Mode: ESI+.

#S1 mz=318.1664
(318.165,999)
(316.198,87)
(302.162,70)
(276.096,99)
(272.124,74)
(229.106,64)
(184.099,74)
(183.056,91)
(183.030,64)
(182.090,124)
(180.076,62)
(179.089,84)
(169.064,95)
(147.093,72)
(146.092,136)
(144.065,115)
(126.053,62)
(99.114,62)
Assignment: Mass differences fit C2H6O to 272.124. Small ions: 146.092 C5H12N3O2+, 144.065 C6H10NO3+. No confident formula. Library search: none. RT = 1.1 min

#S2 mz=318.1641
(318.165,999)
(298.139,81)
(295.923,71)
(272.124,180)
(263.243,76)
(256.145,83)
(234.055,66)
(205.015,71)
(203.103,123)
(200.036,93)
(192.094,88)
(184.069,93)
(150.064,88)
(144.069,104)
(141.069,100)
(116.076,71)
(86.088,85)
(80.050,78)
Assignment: Small ions: 141.069 C11H9+, 80.050 C5H6N+. No confident formula. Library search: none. RT = 1.1 min

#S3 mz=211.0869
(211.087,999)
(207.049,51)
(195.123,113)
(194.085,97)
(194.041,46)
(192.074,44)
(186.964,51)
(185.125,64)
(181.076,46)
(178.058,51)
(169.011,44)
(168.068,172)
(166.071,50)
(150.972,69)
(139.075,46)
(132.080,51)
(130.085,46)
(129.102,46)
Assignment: Best ion formula, uncertain: C13H11N2O+. RT = 1.6 min

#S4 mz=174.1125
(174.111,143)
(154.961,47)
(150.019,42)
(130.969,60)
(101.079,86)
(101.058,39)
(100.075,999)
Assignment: Ion C8H16NO3+, likely [M+H]+ of C8H15NO3; structure open. A better scan would help confirm this. RT = 1.4 min.
Peaks: 100.075 C5H10NO+ (C3H6O2 lost); 174.111 precursor

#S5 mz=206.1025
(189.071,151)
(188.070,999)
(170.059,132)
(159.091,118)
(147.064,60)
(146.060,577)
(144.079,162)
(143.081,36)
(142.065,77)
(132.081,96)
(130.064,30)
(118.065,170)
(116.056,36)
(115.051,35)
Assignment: Small ions: 159.091 C10H11N2+. Ranked ion formulas (unconfirmed): C9H12N5O+, score 0.12. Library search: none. RT = 1.4 min

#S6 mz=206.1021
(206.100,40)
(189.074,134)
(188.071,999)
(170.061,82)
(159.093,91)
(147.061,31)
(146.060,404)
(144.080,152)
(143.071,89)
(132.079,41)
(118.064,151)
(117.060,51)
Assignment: Small ions: 144.080 C10H10N+, 143.071 C7H11O3+. No confident formula. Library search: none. RT = 1.4 min

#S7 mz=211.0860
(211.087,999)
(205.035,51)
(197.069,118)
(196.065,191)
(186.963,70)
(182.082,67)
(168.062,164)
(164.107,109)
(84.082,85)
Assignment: Ion formula C13H11N2O+; adduct and structure open. A better scan would help confirm this. RT = 1.6 min

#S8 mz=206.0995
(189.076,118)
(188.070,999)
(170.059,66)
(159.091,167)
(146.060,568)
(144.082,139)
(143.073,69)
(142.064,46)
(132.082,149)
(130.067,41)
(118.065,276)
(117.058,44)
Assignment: Small ions: 144.082 C10H10N+, 118.065 C8H8N+. No confident formula. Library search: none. RT = 1.5 min

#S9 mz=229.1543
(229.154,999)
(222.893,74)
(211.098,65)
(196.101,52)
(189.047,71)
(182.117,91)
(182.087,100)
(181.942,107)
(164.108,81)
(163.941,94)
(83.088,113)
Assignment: Best ion formula, uncertain: C11H21N2O3+. A better scan would help confirm this. RT = 1.1 min

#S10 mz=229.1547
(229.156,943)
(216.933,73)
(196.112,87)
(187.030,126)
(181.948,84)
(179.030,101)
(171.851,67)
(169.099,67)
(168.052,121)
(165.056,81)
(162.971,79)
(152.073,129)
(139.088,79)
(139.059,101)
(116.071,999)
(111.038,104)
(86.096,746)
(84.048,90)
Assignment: Tentatively H-Ile-Pro-OH, CCC(C)C(N)C(=O)N1CCCC1C(=O)O or a related isomer (C11H20N2O3, [M+H]+). Likely class: Carboxylic acids and derivatives. RT = 1.8 min.
Possible structures for C11H20N2O3 [M+H]+ (probability): H-Ile-Pro-OH, CCC(C)C(N)C(=O)N1CCCC1C(=O)O (0.38); Leucylproline, CC(C)CC(N)C(=O)N1CCCC1C(=O)O (0.09); not listed (0.53)
Peaks: 86.096 C5H12N+ (C6H9NO3 lost); 116.071 C5H10NO2+ (C6H11NO lost); 229.156 precursor

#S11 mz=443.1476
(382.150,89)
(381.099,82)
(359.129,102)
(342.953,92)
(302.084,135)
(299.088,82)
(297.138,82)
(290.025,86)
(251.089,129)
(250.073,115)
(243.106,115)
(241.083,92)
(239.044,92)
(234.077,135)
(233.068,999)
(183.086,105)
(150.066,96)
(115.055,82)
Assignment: Likely Pyocyanin, C[n+]1c2ccccc2nc2c([O-])cccc21 (C13H10N2O, [2M+Na]+). Likely class: Diazanaphthalenes. Another ion of the same compound would help confirm this. RT = 1.7 min.
Peaks: 115.055 C9H7+; 150.066 C7H8N3O+; 233.068 C13H10N2NaO+; 234.077 C13H11N2NaO+•; 251.089 C12H12N4NaO+ (C14H8O lost); 299.088 C16H12N4NaO+ (C10H8O lost); 359.129 C24H15N4+ (C2H5NaO2 lost); 381.099 C25H14N2NaO+ (CH6N2O lost)

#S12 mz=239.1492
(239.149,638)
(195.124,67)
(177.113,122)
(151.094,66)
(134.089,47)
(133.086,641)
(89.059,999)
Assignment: Likely pentaethylene glycol, OCCOCCOCCOCCOCCO (C10H22O6, [M+H]+). Likely class: Organooxygen compounds. A better scan would help confirm this. RT = 1.7 min.
Possible structures for C10H22O6 [M+H]+ (probability): pentaethylene glycol, OCCOCCOCCOCCOCCO (0.86); not listed (0.14)
Peaks: 89.059 C4H9O2+ (C6H14O4 lost); 177.113 C8H17O4+ (C2H6O2 lost); 239.149 precursor

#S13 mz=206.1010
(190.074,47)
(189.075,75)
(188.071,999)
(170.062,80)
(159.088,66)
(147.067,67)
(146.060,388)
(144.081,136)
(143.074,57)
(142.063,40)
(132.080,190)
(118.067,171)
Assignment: Best ion formula, uncertain: C8H16NO5+. This spectrum alone may not be enough to confirm it. Much of the strong signal is not assigned to this ion. RT = 1.5 min

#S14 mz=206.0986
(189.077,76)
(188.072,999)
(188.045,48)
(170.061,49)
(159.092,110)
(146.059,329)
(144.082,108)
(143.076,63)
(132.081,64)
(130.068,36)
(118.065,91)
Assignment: Small ions: 132.081 C9H10N+, 118.065 C8H8N+. No confident formula. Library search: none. RT = 1.4 min

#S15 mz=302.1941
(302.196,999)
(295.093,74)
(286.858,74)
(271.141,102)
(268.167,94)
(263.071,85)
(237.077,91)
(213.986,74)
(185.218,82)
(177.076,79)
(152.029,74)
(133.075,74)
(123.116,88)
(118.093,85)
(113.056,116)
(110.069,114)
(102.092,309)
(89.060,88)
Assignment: Best ion formula, uncertain: C15H28NO5+. A better scan would help confirm this. RT = 1.6 min

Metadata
Source: Homo sapiens
Instrument: maXis
Study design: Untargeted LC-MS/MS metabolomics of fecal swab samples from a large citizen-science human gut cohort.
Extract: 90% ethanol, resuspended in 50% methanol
Material: feces
Project: AmericanGut3K dataset
MassIVE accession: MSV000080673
